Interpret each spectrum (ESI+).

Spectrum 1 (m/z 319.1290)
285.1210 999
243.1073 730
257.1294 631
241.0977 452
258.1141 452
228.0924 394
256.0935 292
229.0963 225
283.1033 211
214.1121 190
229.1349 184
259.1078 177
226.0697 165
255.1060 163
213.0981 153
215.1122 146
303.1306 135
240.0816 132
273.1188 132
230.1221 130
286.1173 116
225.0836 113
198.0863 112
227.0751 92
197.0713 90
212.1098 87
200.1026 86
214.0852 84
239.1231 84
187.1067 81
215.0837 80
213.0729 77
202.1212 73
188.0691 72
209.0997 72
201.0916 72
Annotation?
Best ion formula, uncertain: C16H19N2O5+. This ion alone may not settle the call. Retention time: 3.4 min.

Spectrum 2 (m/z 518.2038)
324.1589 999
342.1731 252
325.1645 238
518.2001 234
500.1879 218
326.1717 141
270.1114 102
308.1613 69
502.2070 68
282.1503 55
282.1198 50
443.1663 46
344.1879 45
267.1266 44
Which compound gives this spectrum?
[M+H]+ of C26H31NO10; a weak lead is Naltrexone-3-glucuronide, O=C(O)C1OC(Oc2ccc3c4c2OC2C(=O)CCC5(O)C(C3)N(CC3CC3)CCC425)C(O)C(O)C1O or something close to it. Class: Phenanthrenes and derivatives. Retention time: 0.9 min.
Assigned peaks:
  270.1114 = C16H16NO3+
  282.1198 = C10H20NO8+
  282.1503 = C18H20NO2+
  324.1589 = C20H22NO3+
  443.1663 = C24H27O8+
  500.1879 = C26H30NO9+
  518.2001 = C26H32NO10+ (precursor)
Candidates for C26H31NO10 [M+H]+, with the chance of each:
  Naltrexone-3-glucuronide, O=C(O)C1OC(Oc2ccc3c4c2OC2C(=O)CCC5(O)C(C3)N(CC3CC3)CCC425)C(O)C(O)C1O (0.24)
  O=C(O)C1OC(OC23CCC(=O)C4Oc5c(O)ccc6c5C42CCN(CC2CC2)C3C6)C(O)C(O)C1O (in silico) (0.07)
  other (0.69)

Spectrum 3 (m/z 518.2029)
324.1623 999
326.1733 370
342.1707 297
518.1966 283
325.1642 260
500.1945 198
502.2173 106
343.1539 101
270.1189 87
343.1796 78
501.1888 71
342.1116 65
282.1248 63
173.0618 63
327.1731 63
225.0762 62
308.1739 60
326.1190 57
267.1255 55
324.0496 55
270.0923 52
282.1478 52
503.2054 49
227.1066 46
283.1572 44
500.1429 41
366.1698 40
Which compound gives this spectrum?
Composition C26H32NO10+; not identified further. Retention time: 0.8 min.

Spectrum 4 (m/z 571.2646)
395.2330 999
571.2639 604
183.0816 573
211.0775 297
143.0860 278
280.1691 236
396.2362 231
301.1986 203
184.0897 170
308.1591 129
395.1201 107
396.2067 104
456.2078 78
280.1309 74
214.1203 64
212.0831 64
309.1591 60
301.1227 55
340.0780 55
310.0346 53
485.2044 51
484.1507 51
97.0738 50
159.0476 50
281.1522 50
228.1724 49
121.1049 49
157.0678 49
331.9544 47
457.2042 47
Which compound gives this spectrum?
Losses from the precursor: C6H8O6 to 395.2330. Small ions: 143.0860 C11H11+. Retention time: 2.7 min.

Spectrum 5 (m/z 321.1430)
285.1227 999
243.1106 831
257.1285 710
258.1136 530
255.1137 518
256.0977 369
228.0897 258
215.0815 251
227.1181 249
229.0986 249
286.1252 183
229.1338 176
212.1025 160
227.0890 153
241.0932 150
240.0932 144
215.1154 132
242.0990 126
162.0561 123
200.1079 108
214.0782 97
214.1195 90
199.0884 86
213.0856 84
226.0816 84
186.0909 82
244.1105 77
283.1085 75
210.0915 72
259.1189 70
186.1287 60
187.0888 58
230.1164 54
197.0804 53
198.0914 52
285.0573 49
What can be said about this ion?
Best ion formula, uncertain: C16H21N2O5+. This ion alone may not settle the call. Retention time: 3.4 min.
Assigned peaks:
  162.0561 = C9H8NO2+
  186.0909 = C12H12NO+
  186.1287 = C13H16N+
  197.0804 = C10H13O4+
  198.0914 = C13H12NO+
  200.1079 = C13H14NO+
  210.0915 = C14H12NO+
  213.0856 = C9H13N2O4+
  215.0815 = C12H11N2O2+
  227.0890 = C11H15O5+
  227.1181 = C14H15N2O+
  229.0986 = C13H13N2O2+
  229.1338 = C14H17N2O+
  230.1164 = C14H16NO2+
  243.1106 = C14H15N2O2+
  255.1137 = C15H15N2O2+
  256.0977 = C15H14NO3+
  257.1285 = C15H17N2O2+
  258.1136 = C15H16NO3+
  285.1227 = C16H17N2O3+

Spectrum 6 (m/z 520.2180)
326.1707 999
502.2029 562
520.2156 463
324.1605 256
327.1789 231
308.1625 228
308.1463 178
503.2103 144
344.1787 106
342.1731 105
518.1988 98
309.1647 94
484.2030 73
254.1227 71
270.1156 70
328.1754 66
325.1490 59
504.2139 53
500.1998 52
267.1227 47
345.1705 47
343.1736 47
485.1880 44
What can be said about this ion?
Likely formula C26H33NO10 ([M+H]+, ion C26H34NO10+). Class: Phenanthrenes and derivatives. Retention time: 1.3 min.
Assigned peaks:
  254.1227 = C9H20NO7+
  267.1227 = C14H19O5+
  270.1156 = C9H20NO8+
  308.1625 = C20H22NO2+
  324.1605 = C20H22NO3+
  325.1490 = C13H25O9+
  327.1789 = C17H27O6+
  345.1705 = C20H25O5+
  502.2029 = C26H32NO9+
  520.2156 = C26H34NO10+ (precursor)
Candidates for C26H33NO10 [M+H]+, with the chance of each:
  O=C(O)C1OC(Oc2ccc3c4c2OC2C(O)CCC5(O)C(C3)N(CC3CC3)CCC425)C(O)C(O)C1O (0.17)
  other (0.83)

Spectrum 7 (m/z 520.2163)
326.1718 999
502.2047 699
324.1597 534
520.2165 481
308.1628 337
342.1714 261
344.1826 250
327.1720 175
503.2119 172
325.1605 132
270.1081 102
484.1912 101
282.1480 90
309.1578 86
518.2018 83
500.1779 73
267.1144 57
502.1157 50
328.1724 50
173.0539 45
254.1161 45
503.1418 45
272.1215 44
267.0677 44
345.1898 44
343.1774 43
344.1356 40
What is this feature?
Likely formula C26H33NO10 ([M+H]+, ion C26H34NO10+). A better scan would help confirm this. Retention time: 1.2 min.
Assigned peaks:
  254.1161 = C16H16NO2+
  267.1144 = C21H15+
  282.1480 = C18H20NO2+
  308.1628 = C20H22NO2+
  324.1597 = C20H22NO3+
  327.1720 = C24H23O+
  342.1714 = C20H24NO4+
  344.1356 = C15H22NO8+
  345.1898 = C17H29O7+
  502.2047 = C26H32NO9+
  520.2165 = C26H34NO10+ (precursor)
Candidates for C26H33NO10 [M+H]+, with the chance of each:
  O=C(O)C1OC(Oc2ccc3c4c2OC2C(O)CCC5(O)C(C3)N(CC3CC3)CCC425)C(O)C(O)C1O (0.14)
  other (0.86)

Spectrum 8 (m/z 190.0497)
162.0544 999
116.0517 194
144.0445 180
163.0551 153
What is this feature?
Likely formula C10H7NO3 ([M+H]+, ion C10H8NO3+). A better scan would help confirm this. Retention time: 1.5 min.
Assigned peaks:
  144.0445 = C9H6NO+
  162.0544 = C9H8NO2+
Candidates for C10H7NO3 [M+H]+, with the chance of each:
  Kynurenic acid, O=C(O)c1cc(=O)c2ccccc2[nH]1 (0.23)
  8-hydroxy-2-quinolinecarboxylic acid, O=C(O)c1ccc2cccc(O)c2n1 (0.06)
  other (0.71)

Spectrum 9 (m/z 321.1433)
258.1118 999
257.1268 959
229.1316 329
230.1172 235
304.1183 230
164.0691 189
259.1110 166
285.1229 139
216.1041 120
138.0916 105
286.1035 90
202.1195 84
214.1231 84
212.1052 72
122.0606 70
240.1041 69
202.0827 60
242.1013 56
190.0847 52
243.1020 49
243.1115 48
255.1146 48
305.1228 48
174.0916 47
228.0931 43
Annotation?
Likely formula C16H20N2O5 ([M+H]+, ion C16H21N2O5+). Retention time: 3.5 min.
Assigned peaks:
  122.0606 = C7H8NO+
  138.0916 = C8H12NO+
  164.0691 = C9H10NO2+
  174.0916 = C11H12NO+
  190.0847 = C11H12NO2+
  212.1052 = C14H14NO+
  214.1231 = C14H16NO+
  229.1316 = C14H17N2O+
  230.1172 = C14H16NO2+
  242.1013 = C11H16NO5+
  243.1020 = C15H15O3+
  243.1115 = C14H15N2O2+
  255.1146 = C15H15N2O2+
  257.1268 = C15H17N2O2+
  258.1118 = C15H16NO3+
  285.1229 = C16H17N2O3+
  304.1183 = C16H18NO5+

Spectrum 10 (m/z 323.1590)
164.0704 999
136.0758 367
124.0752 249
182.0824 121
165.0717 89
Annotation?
Best ion formula, uncertain: C16H23N2O5+. Retention time: 3.1 min.
Assigned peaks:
  124.0752 = C7H10NO+
  136.0758 = C8H10NO+
  164.0704 = C9H10NO2+
  182.0824 = C9H12NO3+

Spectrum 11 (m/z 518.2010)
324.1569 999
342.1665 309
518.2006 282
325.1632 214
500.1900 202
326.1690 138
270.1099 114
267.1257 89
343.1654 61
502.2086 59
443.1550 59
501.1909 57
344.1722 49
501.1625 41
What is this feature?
[M+H]+ of C26H31NO10; a weak lead is Naltrexone-3-glucuronide, O=C(O)C1OC(Oc2ccc3c4c2OC2C(=O)CCC5(O)C(C3)N(CC3CC3)CCC425)C(O)C(O)C1O or something close to it. Class: Phenanthrenes and derivatives. Retention time: 1.1 min.
Assigned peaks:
  500.1900 = C26H30NO9+
  518.2006 = C26H32NO10+ (precursor)
Candidates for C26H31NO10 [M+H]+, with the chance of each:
  Naltrexone-3-glucuronide, O=C(O)C1OC(Oc2ccc3c4c2OC2C(=O)CCC5(O)C(C3)N(CC3CC3)CCC425)C(O)C(O)C1O (0.24)
  O=C(O)C1OC(OC23CCC(=O)C4Oc5c(O)ccc6c5C42CCN(CC2CC2)C3C6)C(O)C(O)C1O (in silico) (0.07)
  other (0.69)

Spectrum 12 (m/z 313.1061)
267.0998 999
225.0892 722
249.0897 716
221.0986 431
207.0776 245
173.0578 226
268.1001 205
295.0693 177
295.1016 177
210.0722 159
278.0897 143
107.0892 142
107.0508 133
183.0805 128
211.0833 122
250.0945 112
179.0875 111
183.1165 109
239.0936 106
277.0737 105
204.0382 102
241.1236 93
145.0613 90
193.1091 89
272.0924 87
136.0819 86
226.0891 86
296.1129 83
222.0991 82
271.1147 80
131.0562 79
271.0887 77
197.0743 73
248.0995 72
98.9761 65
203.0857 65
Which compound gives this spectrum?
Likely formula C18H16O5 ([M+H]+, ion C18H17O5+). A better scan would help confirm this. Retention time: 3.6 min.
Assigned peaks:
  173.0578 = C11H9O2+
  183.0805 = C13H11O+
  183.1165 = C14H15+
  203.0857 = C16H11+
  225.0892 = C15H13O2+
  241.1236 = C16H17O2+
  249.0897 = C17H13O2+
  267.0998 = C17H15O3+

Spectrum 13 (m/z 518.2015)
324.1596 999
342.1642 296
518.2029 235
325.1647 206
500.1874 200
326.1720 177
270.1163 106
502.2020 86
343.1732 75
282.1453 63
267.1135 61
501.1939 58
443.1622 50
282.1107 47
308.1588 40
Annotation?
[M+H]+ of C26H31NO10; a weak lead is Naltrexone-3-glucuronide, O=C(O)C1OC(Oc2ccc3c4c2OC2C(=O)CCC5(O)C(C3)N(CC3CC3)CCC425)C(O)C(O)C1O or something close to it. Class: Phenanthrenes and derivatives. Retention time: 0.9 min.
Assigned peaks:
  270.1163 = C9H20NO8+
  282.1107 = C17H16NO3+
  324.1596 = C20H22NO3+
  343.1732 = C17H27O7+
  500.1874 = C26H30NO9+
  518.2029 = C26H32NO10+ (precursor)
Candidates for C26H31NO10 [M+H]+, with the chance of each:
  Naltrexone-3-glucuronide, O=C(O)C1OC(Oc2ccc3c4c2OC2C(=O)CCC5(O)C(C3)N(CC3CC3)CCC425)C(O)C(O)C1O (0.24)
  O=C(O)C1OC(OC23CCC(=O)C4Oc5c(O)ccc6c5C42CCN(CC2CC2)C3C6)C(O)C(O)C1O (in silico) (0.07)
  other (0.69)

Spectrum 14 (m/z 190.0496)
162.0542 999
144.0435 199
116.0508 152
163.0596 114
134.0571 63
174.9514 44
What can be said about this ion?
[M+H]+ of C10H7NO3, probably Kynurenic acid, O=C(O)c1cc(=O)c2ccccc2[nH]1. Class: Quinolines and derivatives. Retention time: 1.2 min.
Assigned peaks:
  116.0508 = C8H6N+
  144.0435 = C9H6NO+
  162.0542 = C9H8NO2+
Candidates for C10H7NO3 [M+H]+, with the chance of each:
  Kynurenic acid, O=C(O)c1cc(=O)c2ccccc2[nH]1 (0.80)
  8-hydroxy-2-quinolinecarboxylic acid, O=C(O)c1ccc2cccc(O)c2n1 (0.05)
  other (0.15)

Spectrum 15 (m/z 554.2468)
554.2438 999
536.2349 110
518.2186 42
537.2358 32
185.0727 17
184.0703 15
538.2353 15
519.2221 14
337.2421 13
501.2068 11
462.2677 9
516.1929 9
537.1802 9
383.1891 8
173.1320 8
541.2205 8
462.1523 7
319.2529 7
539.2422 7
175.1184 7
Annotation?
Best ion formula, uncertain: C29H36N3O8+. A better scan would help confirm this. Retention time: 4.2 min.
Assigned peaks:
  173.1320 = C13H17+
  184.0703 = C7H10N3O3+
  462.1523 = C26H24NO7+
  536.2349 = C29H34N3O7+
  554.2438 = C29H36N3O8+ (precursor)

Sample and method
Source given for the study: animalia
Instrument: maXis
Preparation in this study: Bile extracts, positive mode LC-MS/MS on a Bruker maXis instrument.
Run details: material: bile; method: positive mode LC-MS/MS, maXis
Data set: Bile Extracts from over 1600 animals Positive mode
